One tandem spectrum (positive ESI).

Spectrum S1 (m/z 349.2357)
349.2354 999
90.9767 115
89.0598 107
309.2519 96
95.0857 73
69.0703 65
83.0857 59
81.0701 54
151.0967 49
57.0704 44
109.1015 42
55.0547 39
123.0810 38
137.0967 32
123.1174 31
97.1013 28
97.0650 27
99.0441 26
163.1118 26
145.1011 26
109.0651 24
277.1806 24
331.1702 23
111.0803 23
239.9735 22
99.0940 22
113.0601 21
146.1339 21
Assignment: Fragments with one fitting formula: 163.1118 C11H15O+, 151.0967 C6H15O4+, 145.1011 C11H13+, 137.0967 C9H13O+, 123.1174 C9H15+, 123.0810 C8H11O+, 113.0601 C6H9O2+, 111.0803 C7H11O+, 109.1015 C8H13+, 109.0651 C7H9O+, 99.0441 C5H7O2+, 97.1013 C7H13+, 97.0650 C6H9O+, 95.0857 C7H11+, 89.0598 C4H9O2+, 83.0857 C6H11+, 81.0701 C6H9+, 69.0703 C5H9+, 57.0704 C4H9+, 55.0547 C4H7+. Commonly read as 89.0598 (polyethylene glycol unit), though other structures fit. No confident formula. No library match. RT = 378 s

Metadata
Acquired on: Q Exactive
Sample metadata: run type: blank
Project: Nicotine Feeding Response Metabolomics
